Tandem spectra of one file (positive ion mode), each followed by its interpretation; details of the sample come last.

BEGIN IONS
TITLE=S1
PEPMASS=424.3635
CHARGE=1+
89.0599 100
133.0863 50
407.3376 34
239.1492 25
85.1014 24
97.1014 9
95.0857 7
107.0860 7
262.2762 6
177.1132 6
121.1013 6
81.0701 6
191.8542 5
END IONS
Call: Neutral losses: NH3 to 407.3376. Peaks explained: 407.3376 C22H47O6+, 239.1492 C10H23O6+, 85.1014 C6H13+. Likely Laureth-5, CCCCCCCCCCCCOCCOCCOCCOCCOCCO or a close isomer (C22H46O6, [M+NH4]+). Likely class: Organooxygen compounds. RT = 11.4 min.
Possible structures for C22H46O6 [M+NH4]+ (probability): Laureth-5, CCCCCCCCCCCCOCCOCCOCCOCCOCCO 80% | not listed 20%

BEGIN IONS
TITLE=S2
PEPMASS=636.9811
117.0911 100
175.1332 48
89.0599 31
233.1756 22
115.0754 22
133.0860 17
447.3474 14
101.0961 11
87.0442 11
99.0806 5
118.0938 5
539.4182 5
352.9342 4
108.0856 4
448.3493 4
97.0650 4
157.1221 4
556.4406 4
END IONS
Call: Low-mass fragments fit 133.0860 C6H13O3+, 117.0911 C6H13O2+, 115.0754 C6H11O2+, 101.0961 C6H13O+, 99.0806 C6H11O+, 89.0599 C4H9O2+, 87.0442 C4H7O2+. No confident formula. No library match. RT = 11.5 min

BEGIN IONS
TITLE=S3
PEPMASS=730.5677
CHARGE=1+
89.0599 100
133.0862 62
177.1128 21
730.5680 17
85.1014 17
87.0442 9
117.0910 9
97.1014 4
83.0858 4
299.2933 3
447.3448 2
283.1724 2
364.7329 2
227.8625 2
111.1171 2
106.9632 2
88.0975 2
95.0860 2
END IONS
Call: Tentatively CCCCCCCCCCCCCCCOCCOCCOCCOCCOCCOCCOCCOCCOCCOCCOCCO or a related isomer (C37H76O12, [M+NH4]+). Likely class: Organooxygen compounds. RT = 11.5 min.
Possible structures for C37H76O12 [M+NH4]+ (probability): CCCCCCCCCCCCCCCOCCOCCOCCOCCOCCOCCOCCOCCOCCOCCOCCO 41% | not listed 59%

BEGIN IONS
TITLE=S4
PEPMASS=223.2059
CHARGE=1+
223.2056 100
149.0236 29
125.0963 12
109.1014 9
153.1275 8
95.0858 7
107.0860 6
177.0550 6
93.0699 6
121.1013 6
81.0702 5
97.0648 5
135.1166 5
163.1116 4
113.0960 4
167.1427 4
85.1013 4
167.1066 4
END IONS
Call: Neutral losses: C4H8 to 167.1427. Peaks explained: 153.1275 C10H17O+, 125.0963 C8H13O+, 109.1014 C8H13+, 95.0858 C7H11+. Composition C15H27O+; not identified further. RT = 10.9 min

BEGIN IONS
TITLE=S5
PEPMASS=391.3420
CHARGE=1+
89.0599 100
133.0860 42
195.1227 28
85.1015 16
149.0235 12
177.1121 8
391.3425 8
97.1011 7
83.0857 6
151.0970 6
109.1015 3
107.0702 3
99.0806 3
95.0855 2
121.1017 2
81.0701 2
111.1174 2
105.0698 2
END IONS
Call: Fragments: 195.1227 C8H19O5+, 85.1015 C6H13+. Tentatively 2-[2-[2-(2-tetradecoxyethoxy)ethoxy]ethoxy]ethanol, CCCCCCCCCCCCCCOCCOCCOCCOCCO or a related isomer (C22H46O5, [M+H]+). Likely class: Organooxygen compounds. RT = 11.4 min.
Possible structures for C22H46O5 [M+H]+ (probability): 2-[2-[2-(2-tetradecoxyethoxy)ethoxy]ethoxy]ethanol, CCCCCCCCCCCCCCOCCOCCOCCOCCO 69% | not listed 31%

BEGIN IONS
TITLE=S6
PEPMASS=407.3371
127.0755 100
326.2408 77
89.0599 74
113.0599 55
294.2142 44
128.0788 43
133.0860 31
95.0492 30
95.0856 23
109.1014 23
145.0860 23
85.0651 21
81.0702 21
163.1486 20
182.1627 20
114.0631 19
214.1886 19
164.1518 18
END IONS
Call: Assigned ions: 127.0755 C7H11O2+, 113.0599 C6H9O2+, 95.0856 C7H11+, 95.0492 C6H7O+. Likely Laureth-5, CCCCCCCCCCCCOCCOCCOCCOCCOCCO or a close isomer (C22H46O6, [M+H]+). Likely class: Organooxygen compounds. RT = 10.9 min.
Possible structures for C22H46O6 [M+H]+ (probability): Laureth-5, CCCCCCCCCCCCOCCOCCOCCOCCOCCO 16% | not listed 84%

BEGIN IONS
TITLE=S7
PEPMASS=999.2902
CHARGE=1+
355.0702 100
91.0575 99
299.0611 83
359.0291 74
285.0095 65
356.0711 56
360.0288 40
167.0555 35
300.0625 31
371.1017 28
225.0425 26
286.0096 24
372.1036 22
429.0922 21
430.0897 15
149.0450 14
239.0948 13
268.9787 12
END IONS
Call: Reads as siloxane background ion. RT = 11.6 min

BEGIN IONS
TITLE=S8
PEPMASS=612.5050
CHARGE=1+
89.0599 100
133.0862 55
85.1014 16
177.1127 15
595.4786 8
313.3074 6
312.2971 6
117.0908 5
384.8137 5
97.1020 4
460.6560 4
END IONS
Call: Peaks explained: 595.4786 C32H67O9+, 85.1014 C6H13+. Tentatively CCCCCCCCCCCCCCCCOCCOCCOCCOCCOCCOCCOCCOCCO or a related isomer (C32H66O9, [M+NH4]+). Likely class: Organooxygen compounds. RT = 11.8 min.
Possible structures for C32H66O9 [M+NH4]+ (probability): CCCCCCCCCCCCCCCCOCCOCCOCCOCCOCCOCCOCCOCCO 53% | not listed 47%

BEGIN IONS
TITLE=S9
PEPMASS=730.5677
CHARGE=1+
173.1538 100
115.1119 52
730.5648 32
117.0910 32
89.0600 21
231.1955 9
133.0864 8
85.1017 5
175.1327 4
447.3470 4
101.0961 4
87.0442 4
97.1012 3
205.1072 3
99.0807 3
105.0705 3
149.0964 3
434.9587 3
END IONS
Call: Fragment formulas: 173.1538 C10H21O2+, 115.1119 C7H15O+. Ion C37H80NO12+, likely [M+NH4]+ of C37H76O12; structure open. RT = 11.1 min.
Possible structures for C37H76O12 [M+NH4]+ (probability): CCCCOCC(C)OCC(C)OCC(C)OCC(C)OCC(C)OCC(C)OCC(C)OCC(C)OCC(C)OCC(C)OCC(C)O 38% | CCCCOC(C)COC(C)COC(C)COC(C)COC(C)COC(C)COC(C)COC(C)COC(C)COC(C)COC(C)CO 13% | CCCCOCCCOCCCOCCCOCCCOCCCOCCCOCCCOCCCOCCCOCCCOCCCO 3% | not listed 46%

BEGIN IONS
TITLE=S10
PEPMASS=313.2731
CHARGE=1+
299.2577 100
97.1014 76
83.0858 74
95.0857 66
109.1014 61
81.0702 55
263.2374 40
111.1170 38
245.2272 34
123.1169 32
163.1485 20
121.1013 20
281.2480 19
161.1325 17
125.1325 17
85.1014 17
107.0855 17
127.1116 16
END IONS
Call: Neutral losses: CH4O to 281.2480. Main product ions: 299.2577 C18H35O3+, 109.1014 C8H13+, 97.1014 C7H13+, 95.0857 C7H11+, 83.0858 C6H11+, 81.0702 C6H9+. Ion C19H37O3+, likely [M+H]+ of C19H36O3; structure open. RT = 11.2 min.
Possible structures for C19H36O3 [M+H]+ (probability): Methyl 10-oxooctadecanoate, CCCCCCCCC(=O)CCCCCCCCC(=O)OC 17% | CCCCCCCCC1OC1CCCCCCCC(=O)OC 3% | not listed 80%

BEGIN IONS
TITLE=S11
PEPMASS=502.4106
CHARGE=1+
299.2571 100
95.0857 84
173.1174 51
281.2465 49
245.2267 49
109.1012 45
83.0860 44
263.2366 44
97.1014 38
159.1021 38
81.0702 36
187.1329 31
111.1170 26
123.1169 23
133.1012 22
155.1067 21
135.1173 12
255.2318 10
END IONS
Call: Assigned ions: 245.2267 C18H29+, 173.1174 C9H17O3+, 109.1012 C8H13+, 95.0857 C7H11+. Ion C28H56NO6+, likely [M+NH4]+ of C28H52O6; structure open. RT = 11.7 min

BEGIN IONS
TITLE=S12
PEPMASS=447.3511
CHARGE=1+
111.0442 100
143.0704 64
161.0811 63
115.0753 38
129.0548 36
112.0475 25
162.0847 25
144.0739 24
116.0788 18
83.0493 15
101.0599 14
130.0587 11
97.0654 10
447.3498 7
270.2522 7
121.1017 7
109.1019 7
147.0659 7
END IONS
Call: Low-mass fragments fit 161.0811 C7H13O4+, 143.0704 C7H11O3+, 129.0548 C6H9O3+, 115.0753 C6H11O2+, 111.0442 C6H7O2+, 101.0599 C5H9O2+, 97.0654 C6H9O+, 83.0493 C5H7O+. Formula candidates: C25H51O4S+, score 0.29. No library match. RT = 11.4 min

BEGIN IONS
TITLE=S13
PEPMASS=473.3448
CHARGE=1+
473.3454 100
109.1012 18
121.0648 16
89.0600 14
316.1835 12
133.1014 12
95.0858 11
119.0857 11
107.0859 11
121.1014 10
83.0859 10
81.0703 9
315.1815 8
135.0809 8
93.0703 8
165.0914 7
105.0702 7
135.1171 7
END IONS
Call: Ion C24H50NaO7+, likely [M+Na]+ of C24H50O7; structure open. Another ion of the same compound would help confirm this. RT = 10.9 min

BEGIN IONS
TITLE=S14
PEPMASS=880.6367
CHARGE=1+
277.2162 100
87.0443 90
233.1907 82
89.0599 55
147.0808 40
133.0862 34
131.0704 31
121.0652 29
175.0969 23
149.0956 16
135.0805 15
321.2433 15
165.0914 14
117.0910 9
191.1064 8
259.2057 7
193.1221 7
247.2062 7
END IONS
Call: Low-mass fragments fit 165.0914 C10H13O2+, 135.0805 C9H11O+, 133.0862 C6H13O3+, 131.0704 C6H11O3+, 121.0652 C8H9O+, 117.0910 C6H13O2+, 89.0599 C4H9O2+, 87.0443 C4H7O2+. No confident formula. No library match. RT = 11.1 min

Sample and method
Source given for the study: environmental samples
MS platform: Q-Exactive
Preparation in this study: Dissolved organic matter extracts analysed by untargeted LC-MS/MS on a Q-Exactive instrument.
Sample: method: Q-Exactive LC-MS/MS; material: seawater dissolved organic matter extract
Title: DOM Scripps Pier - 02162016
